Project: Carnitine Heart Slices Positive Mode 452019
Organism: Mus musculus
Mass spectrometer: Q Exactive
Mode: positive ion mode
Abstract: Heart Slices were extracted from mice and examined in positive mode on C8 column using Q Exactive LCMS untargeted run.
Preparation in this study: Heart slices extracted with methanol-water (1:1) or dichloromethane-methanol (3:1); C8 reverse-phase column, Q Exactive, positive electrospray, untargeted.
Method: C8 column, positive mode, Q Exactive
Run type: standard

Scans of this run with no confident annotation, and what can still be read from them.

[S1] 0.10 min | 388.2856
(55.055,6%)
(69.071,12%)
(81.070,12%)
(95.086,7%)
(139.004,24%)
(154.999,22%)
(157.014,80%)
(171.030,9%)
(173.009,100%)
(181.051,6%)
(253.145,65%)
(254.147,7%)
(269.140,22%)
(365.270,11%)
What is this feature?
Small ions: 95.086 C7H11+, 81.070 C6H9+, 55.055 C4H7+.

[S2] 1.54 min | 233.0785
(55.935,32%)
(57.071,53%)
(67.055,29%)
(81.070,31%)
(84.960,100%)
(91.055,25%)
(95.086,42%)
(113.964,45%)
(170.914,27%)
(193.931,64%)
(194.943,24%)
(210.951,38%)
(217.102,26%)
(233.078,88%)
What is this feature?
Best ion formula, uncertain: C11H14NaO4+. This spectrum alone may not be enough to confirm it. Much of the strong signal is not assigned to this ion.

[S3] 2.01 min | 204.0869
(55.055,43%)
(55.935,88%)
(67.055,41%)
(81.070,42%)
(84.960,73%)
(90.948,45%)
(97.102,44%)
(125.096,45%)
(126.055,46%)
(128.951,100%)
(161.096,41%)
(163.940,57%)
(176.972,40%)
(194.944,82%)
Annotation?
Best ion formula, uncertain: C8H14NO5+. This spectrum alone may not be enough to confirm it. Much of the strong signal is not assigned to this ion.

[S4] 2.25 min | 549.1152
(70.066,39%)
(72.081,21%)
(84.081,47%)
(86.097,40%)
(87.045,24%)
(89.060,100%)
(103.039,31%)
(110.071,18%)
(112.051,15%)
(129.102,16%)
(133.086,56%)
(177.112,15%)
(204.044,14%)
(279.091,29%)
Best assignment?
Small ions: 133.086 C6H13O3+, 129.102 C6H13N2O+, 112.051 C4H6N3O+, 110.071 C5H8N3+, 103.039 C4H7O3+, 89.060 C4H9O2+, 86.097 C5H12N+, 84.081 C5H10N+, 72.081 C4H10N+, 70.066 C4H8N+.

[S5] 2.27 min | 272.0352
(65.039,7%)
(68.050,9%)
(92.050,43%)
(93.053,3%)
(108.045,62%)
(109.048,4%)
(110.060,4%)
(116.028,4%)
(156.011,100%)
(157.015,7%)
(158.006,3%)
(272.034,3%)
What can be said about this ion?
Best ion formula, uncertain: C12H11NNaO3S+.
Ranked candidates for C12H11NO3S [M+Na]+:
phenyl 4-aminobenzenesulfonate, Nc1ccc(S(=O)(=O)Oc2ccccc2)cc1 (42%)
something else (58%)
Peak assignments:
65.039 C5H5+
68.050 C4H6N+
92.050 C6H6N+ (loss of C6H5NaO3S)
108.045 C6H6NO+ (loss of C6H5NaO2S)
156.011 C6H6NO2S+ (loss of C6H5NaO)
272.034 C12H11NNaO3S+ precursor

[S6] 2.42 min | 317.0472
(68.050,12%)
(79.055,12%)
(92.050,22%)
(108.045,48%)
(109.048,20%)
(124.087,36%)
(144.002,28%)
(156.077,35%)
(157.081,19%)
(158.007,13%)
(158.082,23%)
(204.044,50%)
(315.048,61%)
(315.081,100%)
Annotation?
Small ions: 108.045 C6H6NO+, 92.050 C6H6N+, 79.055 C6H7+, 68.050 C4H6N+.

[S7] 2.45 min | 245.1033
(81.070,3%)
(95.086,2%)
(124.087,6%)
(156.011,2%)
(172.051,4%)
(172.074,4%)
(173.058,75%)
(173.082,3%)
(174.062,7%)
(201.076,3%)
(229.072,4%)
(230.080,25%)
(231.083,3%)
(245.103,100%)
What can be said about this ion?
C12H13N4O2+; most likely C12H12N4O2 as [M+H]+. No structure assigned.
Peak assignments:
124.087 C6H10N3+ (loss of C6H3NO2)
172.051 C9H6N3O+ (loss of C3H7NO)
173.058 C9H7N3O+•
173.082 C9H9N4+ (loss of C3H4O2)
229.072 C11H9N4O2+ (loss of CH4)
230.080 C11H10N4O2+•
245.103 C12H13N4O2+ precursor

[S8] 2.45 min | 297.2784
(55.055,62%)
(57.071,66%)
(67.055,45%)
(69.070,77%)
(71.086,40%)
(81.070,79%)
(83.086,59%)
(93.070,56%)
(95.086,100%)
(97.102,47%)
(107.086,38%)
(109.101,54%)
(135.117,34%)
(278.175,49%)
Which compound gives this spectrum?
A weak lead: FA 18:1 methyl ester, C19H36O2, [M+H]+.
Peak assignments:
55.055 C4H7+
57.071 C4H9+
67.055 C5H7+
69.070 C5H9+
71.086 C5H11+
81.070 C6H9+
83.086 C6H11+
93.070 C7H9+
95.086 C7H11+
97.102 C7H13+
107.086 C8H11+ (loss of C11H26O2)
109.101 C8H13+ (loss of C11H24O2)
135.117 C10H15+ (loss of C9H22O2)

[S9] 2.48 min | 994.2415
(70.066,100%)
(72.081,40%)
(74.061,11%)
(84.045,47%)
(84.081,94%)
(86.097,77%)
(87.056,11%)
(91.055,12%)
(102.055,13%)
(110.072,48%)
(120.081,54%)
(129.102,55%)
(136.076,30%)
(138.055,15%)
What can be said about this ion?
Small ions: 138.055 C7H8NO2+, 136.076 C8H10NO+, 129.102 C6H13N2O+, 120.081 C8H10N+, 110.072 C5H8N3+, 102.055 C4H8NO2+, 91.055 C7H7+, 87.056 C3H7N2O+, 86.097 C5H12N+, 84.081 C5H10N+, 84.045 C4H6NO+, 74.061 C3H8NO+.

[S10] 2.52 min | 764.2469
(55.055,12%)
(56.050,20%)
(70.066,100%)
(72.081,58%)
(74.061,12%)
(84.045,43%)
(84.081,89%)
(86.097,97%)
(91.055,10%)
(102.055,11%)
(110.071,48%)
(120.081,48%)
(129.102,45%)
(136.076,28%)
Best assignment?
Small ions: 136.076 C8H10NO+, 129.102 C6H13N2O+, 120.081 C8H10N+, 110.071 C5H8N3+, 102.055 C4H8NO2+, 91.055 C7H7+, 86.097 C5H12N+, 84.081 C5H10N+, 84.045 C4H6NO+, 74.061 C3H8NO+, 72.081 C4H10N+, 70.066 C4H8N+.

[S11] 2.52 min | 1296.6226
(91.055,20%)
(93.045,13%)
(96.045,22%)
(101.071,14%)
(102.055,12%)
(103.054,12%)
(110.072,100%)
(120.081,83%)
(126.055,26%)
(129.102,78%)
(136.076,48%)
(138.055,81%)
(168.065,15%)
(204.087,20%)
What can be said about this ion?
Small ions: 168.065 C8H10NO3+, 138.055 C7H8NO2+, 136.076 C8H10NO+, 129.102 C6H13N2O+, 126.055 C6H8NO2+, 120.081 C8H10N+, 110.072 C5H8N3+, 103.054 C8H7+, 102.055 C4H8NO2+, 101.071 C4H9N2O+, 96.045 C5H6NO+, 93.045 C5H5N2+, 91.055 C7H7+.

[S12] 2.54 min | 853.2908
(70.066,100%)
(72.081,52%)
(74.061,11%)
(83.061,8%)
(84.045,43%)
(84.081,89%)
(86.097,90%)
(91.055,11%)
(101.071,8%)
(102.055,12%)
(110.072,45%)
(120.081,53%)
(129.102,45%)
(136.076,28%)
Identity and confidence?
Small ions: 136.076 C8H10NO+, 129.102 C6H13N2O+, 120.081 C8H10N+, 110.072 C5H8N3+, 102.055 C4H8NO2+, 101.071 C4H9N2O+, 91.055 C7H7+, 86.097 C5H12N+, 84.081 C5H10N+, 84.045 C4H6NO+, 83.061 C4H7N2+, 74.061 C3H8NO+, 72.081 C4H10N+.

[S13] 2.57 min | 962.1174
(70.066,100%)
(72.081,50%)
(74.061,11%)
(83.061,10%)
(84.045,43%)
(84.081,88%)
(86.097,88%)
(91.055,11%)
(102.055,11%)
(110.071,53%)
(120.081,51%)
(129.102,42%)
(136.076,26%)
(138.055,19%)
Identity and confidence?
Small ions: 138.055 C7H8NO2+, 136.076 C8H10NO+, 129.102 C6H13N2O+, 120.081 C8H10N+, 110.071 C5H8N3+, 102.055 C4H8NO2+, 91.055 C7H7+, 86.097 C5H12N+, 84.081 C5H10N+, 84.045 C4H6NO+, 83.061 C4H7N2+, 74.061 C3H8NO+, 72.081 C4H10N+, 70.066 C4H8N+.

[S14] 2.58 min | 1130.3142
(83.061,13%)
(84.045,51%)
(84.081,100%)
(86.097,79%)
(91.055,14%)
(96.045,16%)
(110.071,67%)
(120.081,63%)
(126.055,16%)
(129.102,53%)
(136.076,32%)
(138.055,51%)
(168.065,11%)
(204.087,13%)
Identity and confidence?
Small ions: 168.065 C8H10NO3+, 138.055 C7H8NO2+, 136.076 C8H10NO+, 129.102 C6H13N2O+, 126.055 C6H8NO2+, 120.081 C8H10N+, 110.071 C5H8N3+, 96.045 C5H6NO+, 91.055 C7H7+, 86.097 C5H12N+, 84.081 C5H10N+, 84.045 C4H6NO+, 83.061 C4H7N2+.

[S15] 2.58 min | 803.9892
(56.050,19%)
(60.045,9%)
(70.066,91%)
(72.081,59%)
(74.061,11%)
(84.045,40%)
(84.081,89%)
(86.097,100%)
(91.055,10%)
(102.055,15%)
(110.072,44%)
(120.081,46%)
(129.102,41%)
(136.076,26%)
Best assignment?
Small ions: 136.076 C8H10NO+, 129.102 C6H13N2O+, 120.081 C8H10N+, 110.072 C5H8N3+, 102.055 C4H8NO2+, 91.055 C7H7+, 86.097 C5H12N+, 84.081 C5H10N+, 84.045 C4H6NO+, 74.061 C3H8NO+, 72.081 C4H10N+.

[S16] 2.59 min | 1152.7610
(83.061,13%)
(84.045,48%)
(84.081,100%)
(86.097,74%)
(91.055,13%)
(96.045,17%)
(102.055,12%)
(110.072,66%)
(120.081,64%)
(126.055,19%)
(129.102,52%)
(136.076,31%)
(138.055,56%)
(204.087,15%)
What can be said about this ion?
Small ions: 138.055 C7H8NO2+, 136.076 C8H10NO+, 129.102 C6H13N2O+, 126.055 C6H8NO2+, 120.081 C8H10N+, 110.072 C5H8N3+, 102.055 C4H8NO2+, 96.045 C5H6NO+, 91.055 C7H7+, 86.097 C5H12N+, 84.081 C5H10N+, 84.045 C4H6NO+, 83.061 C4H7N2+.

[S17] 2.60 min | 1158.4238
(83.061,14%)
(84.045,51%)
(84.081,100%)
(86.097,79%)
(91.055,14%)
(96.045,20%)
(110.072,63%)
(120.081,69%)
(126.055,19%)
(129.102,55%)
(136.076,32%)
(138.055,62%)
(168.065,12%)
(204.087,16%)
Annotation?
Small ions: 168.065 C8H10NO3+, 138.055 C7H8NO2+, 136.076 C8H10NO+, 129.102 C6H13N2O+, 126.055 C6H8NO2+, 120.081 C8H10N+, 110.072 C5H8N3+, 96.045 C5H6NO+, 91.055 C7H7+, 86.097 C5H12N+, 84.081 C5H10N+, 84.045 C4H6NO+, 83.061 C4H7N2+.

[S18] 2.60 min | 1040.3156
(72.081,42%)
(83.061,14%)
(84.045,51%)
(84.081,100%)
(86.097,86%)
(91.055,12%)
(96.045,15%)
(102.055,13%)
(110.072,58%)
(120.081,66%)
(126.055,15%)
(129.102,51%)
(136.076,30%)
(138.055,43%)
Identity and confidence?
Small ions: 138.055 C7H8NO2+, 136.076 C8H10NO+, 129.102 C6H13N2O+, 126.055 C6H8NO2+, 120.081 C8H10N+, 110.072 C5H8N3+, 102.055 C4H8NO2+, 96.045 C5H6NO+, 91.055 C7H7+, 86.097 C5H12N+, 84.081 C5H10N+, 84.045 C4H6NO+, 83.061 C4H7N2+, 72.081 C4H10N+.

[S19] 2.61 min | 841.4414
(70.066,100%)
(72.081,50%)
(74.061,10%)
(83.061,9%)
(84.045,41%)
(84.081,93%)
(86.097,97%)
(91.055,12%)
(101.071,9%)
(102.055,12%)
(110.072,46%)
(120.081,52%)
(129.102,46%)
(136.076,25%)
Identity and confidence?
Small ions: 136.076 C8H10NO+, 129.102 C6H13N2O+, 120.081 C8H10N+, 110.072 C5H8N3+, 102.055 C4H8NO2+, 101.071 C4H9N2O+, 91.055 C7H7+, 86.097 C5H12N+, 84.081 C5H10N+, 84.045 C4H6NO+, 83.061 C4H7N2+, 74.061 C3H8NO+, 72.081 C4H10N+.

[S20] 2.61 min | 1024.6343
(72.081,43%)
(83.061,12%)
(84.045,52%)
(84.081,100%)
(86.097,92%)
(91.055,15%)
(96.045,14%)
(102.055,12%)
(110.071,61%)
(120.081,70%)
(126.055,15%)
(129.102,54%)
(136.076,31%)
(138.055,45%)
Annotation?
Small ions: 138.055 C7H8NO2+, 136.076 C8H10NO+, 129.102 C6H13N2O+, 126.055 C6H8NO2+, 120.081 C8H10N+, 110.071 C5H8N3+, 102.055 C4H8NO2+, 96.045 C5H6NO+, 91.055 C7H7+, 86.097 C5H12N+, 84.081 C5H10N+, 84.045 C4H6NO+, 83.061 C4H7N2+, 72.081 C4H10N+.

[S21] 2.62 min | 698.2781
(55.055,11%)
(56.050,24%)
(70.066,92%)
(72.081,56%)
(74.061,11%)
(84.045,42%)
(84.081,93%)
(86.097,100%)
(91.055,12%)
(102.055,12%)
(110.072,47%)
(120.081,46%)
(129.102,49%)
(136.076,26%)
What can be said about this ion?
Small ions: 136.076 C8H10NO+, 129.102 C6H13N2O+, 120.081 C8H10N+, 110.072 C5H8N3+, 102.055 C4H8NO2+, 91.055 C7H7+, 86.097 C5H12N+, 84.081 C5H10N+, 84.045 C4H6NO+, 74.061 C3H8NO+, 72.081 C4H10N+.

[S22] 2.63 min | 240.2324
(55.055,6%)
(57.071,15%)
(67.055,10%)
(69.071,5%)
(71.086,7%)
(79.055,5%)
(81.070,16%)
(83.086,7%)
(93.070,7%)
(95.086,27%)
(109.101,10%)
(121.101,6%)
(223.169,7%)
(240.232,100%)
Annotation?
C15H30NO+; most likely C15H29NO as [M+H]+. No structure assigned.
Peak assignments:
55.055 C4H7+ (loss of C11H23NO)
57.071 C4H9+ (loss of C11H21NO)
67.055 C5H7+ (loss of C10H23NO)
69.071 C5H9+ (loss of C10H21NO)
71.086 C5H11+ (loss of C10H19NO)
79.055 C6H7+ (loss of C9H23NO)
81.070 C6H9+ (loss of C9H21NO)
83.086 C6H11+ (loss of C9H19NO)
93.070 C7H9+ (loss of C8H21NO)
95.086 C7H11+ (loss of C8H19NO)
109.101 C8H13+ (loss of C7H17NO)
121.101 C9H13+ (loss of C6H17NO)
240.232 C15H30NO+ precursor

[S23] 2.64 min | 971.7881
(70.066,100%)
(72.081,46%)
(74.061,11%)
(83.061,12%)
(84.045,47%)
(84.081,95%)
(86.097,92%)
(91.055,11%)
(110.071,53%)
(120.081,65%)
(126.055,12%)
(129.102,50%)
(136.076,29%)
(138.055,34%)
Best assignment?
Small ions: 138.055 C7H8NO2+, 136.076 C8H10NO+, 129.102 C6H13N2O+, 126.055 C6H8NO2+, 120.081 C8H10N+, 110.071 C5H8N3+, 91.055 C7H7+, 86.097 C5H12N+, 84.081 C5H10N+, 84.045 C4H6NO+, 83.061 C4H7N2+, 74.061 C3H8NO+, 72.081 C4H10N+, 70.066 C4H8N+.

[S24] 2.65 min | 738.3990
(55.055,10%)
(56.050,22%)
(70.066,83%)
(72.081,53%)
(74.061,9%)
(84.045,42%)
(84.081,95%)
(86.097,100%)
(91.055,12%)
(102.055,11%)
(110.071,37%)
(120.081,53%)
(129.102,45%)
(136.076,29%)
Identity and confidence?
Small ions: 136.076 C8H10NO+, 129.102 C6H13N2O+, 120.081 C8H10N+, 110.071 C5H8N3+, 102.055 C4H8NO2+, 91.055 C7H7+, 86.097 C5H12N+, 84.081 C5H10N+, 84.045 C4H6NO+, 74.061 C3H8NO+, 72.081 C4H10N+.

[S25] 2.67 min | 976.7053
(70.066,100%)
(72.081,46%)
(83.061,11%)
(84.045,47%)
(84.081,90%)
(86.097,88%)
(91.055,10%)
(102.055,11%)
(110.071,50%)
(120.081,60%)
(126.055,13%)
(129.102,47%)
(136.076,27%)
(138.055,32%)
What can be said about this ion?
Small ions: 138.055 C7H8NO2+, 136.076 C8H10NO+, 129.102 C6H13N2O+, 126.055 C6H8NO2+, 120.081 C8H10N+, 110.071 C5H8N3+, 102.055 C4H8NO2+, 91.055 C7H7+, 86.097 C5H12N+, 84.081 C5H10N+, 84.045 C4H6NO+, 83.061 C4H7N2+, 72.081 C4H10N+, 70.066 C4H8N+.

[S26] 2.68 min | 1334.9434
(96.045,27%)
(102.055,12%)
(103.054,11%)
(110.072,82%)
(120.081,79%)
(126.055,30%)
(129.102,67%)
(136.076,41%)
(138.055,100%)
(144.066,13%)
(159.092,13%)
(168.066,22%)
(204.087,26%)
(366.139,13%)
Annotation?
Small ions: 168.066 C8H10NO3+, 159.092 C10H11N2+, 144.066 C6H10NO3+, 138.055 C7H8NO2+, 136.076 C8H10NO+, 129.102 C6H13N2O+, 126.055 C6H8NO2+, 120.081 C8H10N+, 110.072 C5H8N3+, 103.054 C8H7+, 102.055 C4H8NO2+, 96.045 C5H6NO+.

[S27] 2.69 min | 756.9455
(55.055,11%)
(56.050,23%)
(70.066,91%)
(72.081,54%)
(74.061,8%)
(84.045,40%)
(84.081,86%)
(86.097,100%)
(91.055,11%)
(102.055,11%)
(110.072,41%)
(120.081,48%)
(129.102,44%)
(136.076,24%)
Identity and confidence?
Small ions: 136.076 C8H10NO+, 129.102 C6H13N2O+, 120.081 C8H10N+, 110.072 C5H8N3+, 102.055 C4H8NO2+, 91.055 C7H7+, 86.097 C5H12N+, 84.081 C5H10N+, 84.045 C4H6NO+, 74.061 C3H8NO+, 72.081 C4H10N+.

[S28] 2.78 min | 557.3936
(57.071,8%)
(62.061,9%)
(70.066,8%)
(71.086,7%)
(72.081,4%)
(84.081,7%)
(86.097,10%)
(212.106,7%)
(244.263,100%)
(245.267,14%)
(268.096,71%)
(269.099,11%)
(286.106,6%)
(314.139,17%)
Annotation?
Small ions: 86.097 C5H12N+, 84.081 C5H10N+, 71.086 C5H11+.

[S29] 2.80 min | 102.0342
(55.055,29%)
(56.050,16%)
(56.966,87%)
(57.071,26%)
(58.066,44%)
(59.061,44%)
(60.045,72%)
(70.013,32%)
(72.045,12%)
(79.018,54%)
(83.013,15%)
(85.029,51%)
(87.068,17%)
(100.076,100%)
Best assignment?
Unknown.
